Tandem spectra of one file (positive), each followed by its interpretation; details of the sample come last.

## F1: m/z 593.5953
m/z 310.310 (1000) <C20H40NO+>; m/z 311.314 (281); m/z 309.329 (236) <C20H41N2+>; m/z 327.335 (172) <C20H43N2O+>; m/z 328.331 (108); m/z 181.087 (46); m/z 312.312 (42); m/z 339.342 (40); m/z 369.199 (37); m/z 253.092 (37); m/z 163.035 (36); m/z 96.928 (35); m/z 109.120 (32); m/z 277.143 (32); m/z 121.066 (32); m/z 123.121 (32); m/z 165.089 (32); m/z 329.358 (31); m/z 323.151 (31); m/z 386.983 (31); m/z 186.106 (30); m/z 205.076 (30)
ID: Likely CCCCCCCCCCCCCCCCCC(=O)NCCNC(=O)CCCCCCCCCCCCCCCCC or a close isomer (C38H76N2O2, [M+H]+). A better scan would help confirm this. Estimated probability 0.71. It comes off at 572 s.
Possible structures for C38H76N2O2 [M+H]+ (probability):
  CCCCCCCCCCCCCCCCCC(=O)NCCNC(=O)CCCCCCCCCCCCCCCCC: 0.71
  none of these: 0.29

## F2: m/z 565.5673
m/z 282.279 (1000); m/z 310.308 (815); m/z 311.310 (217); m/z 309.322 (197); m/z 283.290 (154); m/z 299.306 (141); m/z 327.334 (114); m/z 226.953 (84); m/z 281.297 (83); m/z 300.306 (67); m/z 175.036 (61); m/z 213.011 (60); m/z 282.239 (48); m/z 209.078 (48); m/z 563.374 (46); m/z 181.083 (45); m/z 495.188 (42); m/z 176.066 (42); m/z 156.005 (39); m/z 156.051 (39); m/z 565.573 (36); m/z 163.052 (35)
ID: Best ion formula, uncertain: C36H73N2O2+. It comes off at 688 s.

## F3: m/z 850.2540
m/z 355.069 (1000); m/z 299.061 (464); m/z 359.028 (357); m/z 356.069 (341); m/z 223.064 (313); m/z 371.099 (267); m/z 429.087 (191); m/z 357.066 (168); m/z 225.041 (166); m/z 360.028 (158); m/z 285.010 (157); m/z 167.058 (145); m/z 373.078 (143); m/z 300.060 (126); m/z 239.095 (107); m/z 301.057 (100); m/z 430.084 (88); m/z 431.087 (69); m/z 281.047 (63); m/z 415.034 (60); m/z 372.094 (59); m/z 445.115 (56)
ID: Reads as siloxane background ion. Estimated probability 0.95. It comes off at 565 s.

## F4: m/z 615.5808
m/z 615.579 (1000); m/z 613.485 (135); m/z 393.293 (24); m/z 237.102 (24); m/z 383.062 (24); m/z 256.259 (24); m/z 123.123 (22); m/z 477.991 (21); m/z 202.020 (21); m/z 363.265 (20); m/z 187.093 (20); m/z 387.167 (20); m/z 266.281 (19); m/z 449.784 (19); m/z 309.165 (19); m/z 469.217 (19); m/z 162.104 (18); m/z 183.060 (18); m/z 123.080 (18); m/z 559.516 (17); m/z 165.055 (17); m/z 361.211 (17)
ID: Composition C38H76N2NaO2+; not identified further. This ion alone may not settle the call. It comes off at 578 s.

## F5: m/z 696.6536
m/z 311.293 (1000) <C20H39O2+>; m/z 312.293 (252) <C19H38NO2+>; m/z 368.333 (152) <C26H42N+>; m/z 696.653 (151) <precursor>; m/z 275.906 (149); m/z 237.111 (130); m/z 577.479 (82); m/z 311.141 (63); m/z 559.513 (62); m/z 483.202 (58); m/z 313.297 (55); m/z 330.266 (55) <C18H36NO4+>; m/z 459.175 (55); m/z 221.117 (50) <C13H17O3+>; m/z 254.999 (50); m/z 629.459 (50); m/z 499.178 (50); m/z 267.126 (49); m/z 357.033 (49); m/z 425.018 (49); m/z 663.158 (48); m/z 386.014 (47)
ID: Best ion formula, uncertain: C43H86NO5+. A better scan would help confirm this. Estimated probability 0.62. It comes off at 642 s.

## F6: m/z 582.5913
m/z 282.279 (1000) <C18H36NO+>; m/z 299.305 (271) <C18H39N2O+>; m/z 283.280 (229); m/z 281.295 (224) <C18H37N2+>; m/z 300.309 (86); m/z 537.531 (61); m/z 284.288 (35); m/z 538.537 (32); m/z 132.995 (28); m/z 282.229 (21)
ID: Best ion formula, uncertain: C36H76N3O2+. Estimated probability 0.70. It comes off at 627 s.
Possible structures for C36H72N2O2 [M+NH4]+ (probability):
  N-[2-(hexadecanoylamino)ethyl]octadecanamide, CCCCCCCCCCCCCCCCCC(=O)NCCNC(=O)CCCCCCCCCCCCCCC: 0.48
  none of these: 0.52

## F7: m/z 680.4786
m/z 495.264 (1000) <C30H40O4P+>; m/z 551.329 (881) <C34H48O4P+>; m/z 607.390 (525) <C38H56O4P+>; m/z 496.268 (312); m/z 663.454 (289) <C42H64O4P+>; m/z 552.334 (275); m/z 439.201 (265) <C26H32O4P+>; m/z 608.393 (185); m/z 664.456 (134); m/z 553.332 (82); m/z 440.205 (68); m/z 383.143 (49) <C22H24O4P+>; m/z 609.392 (44); m/z 497.267 (44)
ID: [M+NH4]+ of C42H63O4P, probably Tris(2,4-di-tert-butylphenyl)phosphate, CC(C)(C)c1ccc(OP(=O)(Oc2ccc(C(C)(C)C)cc2C(C)(C)C)Oc2ccc(C(C)(C)C)cc2C(C)(C)C)c(C(C)(C)C)c1. Estimated probability 0.80. It comes off at 615 s.
Possible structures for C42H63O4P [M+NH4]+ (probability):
  Tris(2,4-di-tert-butylphenyl)phosphate, CC(C)(C)c1ccc(OP(=O)(Oc2ccc(C(C)(C)C)cc2C(C)(C)C)Oc2ccc(C(C)(C)C)cc2C(C)(C)C)c(C(C)(C)C)c1: 0.80
  none of these: 0.20

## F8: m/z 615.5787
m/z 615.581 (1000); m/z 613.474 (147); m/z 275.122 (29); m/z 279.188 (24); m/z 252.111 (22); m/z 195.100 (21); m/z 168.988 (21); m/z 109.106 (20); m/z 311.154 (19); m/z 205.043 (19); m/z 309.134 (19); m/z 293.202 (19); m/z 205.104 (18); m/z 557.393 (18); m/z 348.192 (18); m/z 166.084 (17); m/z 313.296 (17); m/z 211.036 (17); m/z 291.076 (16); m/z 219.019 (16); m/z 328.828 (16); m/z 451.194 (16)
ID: Composition C38H76N2NaO2+; not identified further. This ion alone may not settle the call. It comes off at 576 s.

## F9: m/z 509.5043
m/z 282.278 (1000) <C18H36NO+>; m/z 254.246 (662) <C16H32NO+>; m/z 255.249 (242); m/z 253.265 (223) <C16H33N2+>; m/z 283.280 (190); m/z 271.277 (145) <C16H35N2O+>; m/z 226.220 (138); m/z 281.301 (124); m/z 310.315 (124); m/z 300.308 (121); m/z 327.338 (74) <C20H43N2O+>; m/z 272.271 (51); m/z 227.223 (49); m/z 335.179 (45); m/z 224.850 (44); m/z 223.089 (41); m/z 257.992 (41); m/z 299.300 (40); m/z 257.266 (39); m/z 139.114 (37); m/z 284.288 (36); m/z 309.325 (35)
ID: Ion C32H65N2O2+, likely [M+H]+ of C32H64N2O2; structure open. A better scan would help confirm this. Estimated probability 0.83. It comes off at 581 s.
Possible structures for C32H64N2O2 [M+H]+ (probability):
  N-[2-(tetradecanoylamino)ethyl]hexadecanamide, CCCCCCCCCCCCCCCC(=O)NCCNC(=O)CCCCCCCCCCCCC: 0.38
  none of these: 0.62

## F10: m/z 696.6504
m/z 311.294 (1000) <C20H39O2+>; m/z 312.294 (265); m/z 696.642 (95); m/z 368.324 (65); m/z 175.036 (59); m/z 369.334 (54); m/z 216.920 (53); m/z 123.048 (51); m/z 217.084 (48); m/z 559.514 (46); m/z 395.207 (45); m/z 694.398 (40); m/z 260.941 (39); m/z 350.799 (39); m/z 283.269 (38); m/z 443.048 (38); m/z 181.075 (37); m/z 523.471 (37); m/z 244.991 (36); m/z 313.297 (36); m/z 222.090 (36); m/z 427.002 (35)
ID: Best ion formula, uncertain: C43H86NO5+. Estimated probability 0.82. It comes off at 655 s.
Possible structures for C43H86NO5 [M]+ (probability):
  2-hydroxyethyl-methyl-bis(2-octadecanoyloxyethyl)azanium, CCCCCCCCCCCCCCCCCC(=O)OCC[N+](C)(CCO)CCOC(=O)CCCCCCCCCCCCCCCCC: 0.14
  none of these: 0.86

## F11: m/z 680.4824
m/z 495.266 (1000) <C30H40O4P+>; m/z 551.323 (759); m/z 607.391 (466) <C38H56O4P+>; m/z 496.270 (400); m/z 439.203 (250) <C26H32O4P+>; m/z 552.335 (249); m/z 608.390 (146) <C37H55NO4P+>; m/z 663.464 (142); m/z 497.277 (100); m/z 664.449 (89) <C41H63NO4P+>; m/z 440.206 (88); m/z 609.403 (63) <C38H58O4P+>; m/z 567.326 (57); m/z 564.460 (54); m/z 607.207 (47); m/z 223.096 (45); m/z 383.145 (44) <C22H24O4P+>; m/z 175.040 (43); m/z 213.063 (43); m/z 665.466 (41); m/z 677.507 (39); m/z 553.336 (38)
ID: [M+NH4]+ of C42H63O4P, probably Tris(2,4-di-tert-butylphenyl)phosphate, CC(C)(C)c1ccc(OP(=O)(Oc2ccc(C(C)(C)C)cc2C(C)(C)C)Oc2ccc(C(C)(C)C)cc2C(C)(C)C)c(C(C)(C)C)c1. Estimated probability 0.83. It comes off at 618 s.
Possible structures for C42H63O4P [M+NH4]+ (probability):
  Tris(2,4-di-tert-butylphenyl)phosphate, CC(C)(C)c1ccc(OP(=O)(Oc2ccc(C(C)(C)C)cc2C(C)(C)C)Oc2ccc(C(C)(C)C)cc2C(C)(C)C)c(C(C)(C)C)c1: 0.83
  none of these: 0.17

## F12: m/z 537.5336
m/z 282.279 (1000) <C18H36NO+>; m/z 283.287 (209); m/z 299.305 (135) <C18H39N2O+>; m/z 365.161 (116); m/z 253.023 (115); m/z 363.162 (109); m/z 281.301 (97); m/z 310.121 (88); m/z 335.154 (80); m/z 282.231 (76); m/z 267.117 (64); m/z 406.216 (64); m/z 381.798 (61); m/z 309.097 (56); m/z 181.123 (55) <C11H17O2+>; m/z 231.094 (53); m/z 118.081 (53); m/z 165.132 (53); m/z 233.122 (53); m/z 285.098 (52); m/z 433.942 (52); m/z 179.071 (51)
ID: [M+H]+ of C34H68N2O2; a weak lead is N-[2-(hexadecanoylamino)ethyl]hexadecanamide, CCCCCCCCCCCCCCCC(=O)NCCNC(=O)CCCCCCCCCCCCCCC or something close to it. A better scan would help confirm this. Estimated probability 0.68. It comes off at 555 s.
Possible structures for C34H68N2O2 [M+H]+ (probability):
  N-[2-(hexadecanoylamino)ethyl]hexadecanamide, CCCCCCCCCCCCCCCC(=O)NCCNC(=O)CCCCCCCCCCCCCCC: 0.68
  none of these: 0.32

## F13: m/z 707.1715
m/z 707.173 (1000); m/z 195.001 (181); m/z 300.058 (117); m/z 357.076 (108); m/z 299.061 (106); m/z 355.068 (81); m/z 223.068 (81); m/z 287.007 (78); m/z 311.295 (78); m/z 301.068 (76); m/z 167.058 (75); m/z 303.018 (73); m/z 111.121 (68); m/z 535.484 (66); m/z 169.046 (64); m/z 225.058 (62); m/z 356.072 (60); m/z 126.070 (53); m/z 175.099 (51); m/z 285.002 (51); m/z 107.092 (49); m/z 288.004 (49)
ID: Reads as siloxane background ion. A better scan would help confirm this. Estimated probability 0.92. It comes off at 520 s.

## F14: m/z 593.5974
m/z 310.309 (1000) <C20H40NO+>; m/z 311.312 (370); m/z 327.340 (138) <C20H43N2O+>; m/z 309.328 (136) <C20H41N2+>; m/z 338.342 (70) <C22H44NO+>; m/z 282.283 (45) <C18H36NO+>; m/z 195.096 (29); m/z 109.106 (28); m/z 239.091 (28); m/z 328.342 (28); m/z 312.313 (26); m/z 593.595 (26) <precursor>; m/z 205.154 (25); m/z 130.090 (25); m/z 367.157 (25); m/z 263.168 (24); m/z 219.187 (23); m/z 406.229 (21); m/z 293.177 (21); m/z 165.131 (20); m/z 310.088 (20)
ID: Likely CCCCCCCCCCCCCCCCCC(=O)NCCNC(=O)CCCCCCCCCCCCCCCCC or a close isomer (C38H76N2O2, [M+H]+). Likely class: Fatty Acyls. Estimated probability 0.73. It comes off at 573 s.
Possible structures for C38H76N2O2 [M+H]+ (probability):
  CCCCCCCCCCCCCCCCCC(=O)NCCNC(=O)CCCCCCCCCCCCCCCCC: 0.73
  none of these: 0.27

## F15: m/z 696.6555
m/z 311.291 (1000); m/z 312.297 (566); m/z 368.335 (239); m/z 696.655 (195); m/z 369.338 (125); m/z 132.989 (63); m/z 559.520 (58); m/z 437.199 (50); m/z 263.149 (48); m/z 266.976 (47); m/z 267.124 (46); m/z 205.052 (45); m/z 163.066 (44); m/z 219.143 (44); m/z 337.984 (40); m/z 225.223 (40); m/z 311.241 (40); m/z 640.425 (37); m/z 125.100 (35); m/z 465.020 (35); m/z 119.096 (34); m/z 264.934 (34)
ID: Best ion formula, uncertain: C43H86NO5+. A better scan would help confirm this. It comes off at 654 s.

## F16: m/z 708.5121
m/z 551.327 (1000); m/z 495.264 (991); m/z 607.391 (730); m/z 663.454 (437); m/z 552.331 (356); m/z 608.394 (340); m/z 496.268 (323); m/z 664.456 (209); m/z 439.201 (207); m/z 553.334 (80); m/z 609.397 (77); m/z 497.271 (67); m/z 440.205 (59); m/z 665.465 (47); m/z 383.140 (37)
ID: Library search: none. Candidate ion formulas, none certain: C37H75NO9P+, score 0.09. Neutral losses: C2H7N to 663.454. It comes off at 614 s.

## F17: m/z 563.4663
m/z 209.117 (1000) <C12H17O3+>; m/z 237.113 (341) <C13H17O4+>; m/z 210.123 (211); m/z 207.101 (159) <C12H15O3+>; m/z 191.109 (104); m/z 282.274 (66); m/z 181.050 (64) <C9H9O4+>; m/z 209.077 (56); m/z 231.137 (48) <C15H19O2+>; m/z 238.111 (47); m/z 153.054 (47) <C8H9O3+>; m/z 291.159 (45) <C17H23O4+>; m/z 179.106 (44) <C11H15O2+>; m/z 163.045 (44); m/z 310.307 (44); m/z 219.105 (41); m/z 211.129 (35); m/z 561.448 (32); m/z 181.122 (31); m/z 135.046 (31); m/z 245.152 (30); m/z 327.338 (29)
ID: Ion C35H63O5+, likely [M+H]+ of C35H62O5; structure open. A better scan would help confirm this. Estimated probability 0.90. It comes off at 600 s.

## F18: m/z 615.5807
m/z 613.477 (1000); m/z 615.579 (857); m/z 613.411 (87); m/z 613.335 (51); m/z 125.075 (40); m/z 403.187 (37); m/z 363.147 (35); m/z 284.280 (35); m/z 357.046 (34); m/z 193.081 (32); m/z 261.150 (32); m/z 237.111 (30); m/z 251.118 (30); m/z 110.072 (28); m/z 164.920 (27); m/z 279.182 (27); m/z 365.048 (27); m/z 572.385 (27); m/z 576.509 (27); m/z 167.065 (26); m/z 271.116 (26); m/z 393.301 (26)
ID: Composition C38H76N2NaO2+; not identified further. This ion alone may not settle the call. It comes off at 574 s.

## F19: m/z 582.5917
m/z 282.278 (1000) <C18H36NO+>; m/z 299.305 (206) <C18H39N2O+>; m/z 281.294 (143) <C18H37N2+>; m/z 283.281 (141); m/z 284.288 (49); m/z 300.307 (37); m/z 211.099 (29); m/z 310.325 (28); m/z 537.539 (28); m/z 309.138 (27)
ID: Best ion formula, uncertain: C36H76N3O2+. Estimated probability 0.51. It comes off at 628 s.
Possible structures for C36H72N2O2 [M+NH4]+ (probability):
  N-[2-(hexadecanoylamino)ethyl]octadecanamide, CCCCCCCCCCCCCCCCCC(=O)NCCNC(=O)CCCCCCCCCCCCCCC: 0.43
  none of these: 0.57

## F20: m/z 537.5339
m/z 282.279 (1000) <C18H36NO+>; m/z 381.803 (260); m/z 283.280 (258); m/z 281.295 (196) <C18H37N2+>; m/z 299.305 (167) <C18H39N2O+>; m/z 354.822 (147); m/z 309.103 (135); m/z 426.801 (135); m/z 336.800 (128); m/z 363.785 (125); m/z 365.154 (100); m/z 537.528 (97); m/z 422.234 (91); m/z 261.111 (89); m/z 318.790 (89); m/z 316.316 (86); m/z 309.162 (85); m/z 254.045 (84); m/z 133.975 (83); m/z 453.782 (83); m/z 311.293 (80) <C20H39O2+>; m/z 535.291 (78)
ID: Best ion formula, uncertain: C34H69N2O2+. Estimated probability 0.59. It comes off at 565 s.
Possible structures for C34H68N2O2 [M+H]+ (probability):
  N-[2-(hexadecanoylamino)ethyl]hexadecanamide, CCCCCCCCCCCCCCCC(=O)NCCNC(=O)CCCCCCCCCCCCCCC: 0.31
  none of these: 0.69

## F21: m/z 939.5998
m/z 939.597 (1000) <precursor>; m/z 937.589 (150); m/z 528.295 (45); m/z 638.292 (42); m/z 220.180 (39); m/z 583.231 (35) <C33H36NaO8+>; m/z 584.363 (31); m/z 582.192 (30); m/z 309.138 (28); m/z 417.180 (26) <C19H29O10+>; m/z 694.364 (26); m/z 416.147 (26); m/z 281.130 (25); m/z 179.173 (24); m/z 535.339 (23); m/z 307.087 (22); m/z 133.097 (21); m/z 316.022 (21); m/z 371.036 (21); m/z 546.559 (21); m/z 637.405 (21) <C37H58NaO7+>; m/z 363.080 (20)
ID: Best ion formula, uncertain: C56H84NaO10+. This ion alone may not settle the call. Estimated probability 0.79. It comes off at 524 s.

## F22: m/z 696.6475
m/z 311.293 (1000) <C20H39O2+>; m/z 312.295 (212); m/z 696.652 (164) <precursor>; m/z 368.339 (113); m/z 369.338 (67) <C23H45O3+>; m/z 559.514 (64); m/z 311.207 (55); m/z 311.244 (55); m/z 351.171 (52); m/z 226.954 (50); m/z 537.402 (46); m/z 319.100 (45); m/z 437.166 (45); m/z 408.217 (43); m/z 382.220 (42); m/z 161.103 (42); m/z 540.982 (42); m/z 211.121 (41); m/z 197.078 (40); m/z 223.083 (40); m/z 148.936 (36); m/z 280.905 (36)
ID: Best ion formula, uncertain: C43H86NO5+. Estimated probability 0.59. It comes off at 656 s.

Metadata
Species: Bacillus subtilis
Instrument: maXis
Strain: EA-CB0015
Genotype: morphotype ML
Study: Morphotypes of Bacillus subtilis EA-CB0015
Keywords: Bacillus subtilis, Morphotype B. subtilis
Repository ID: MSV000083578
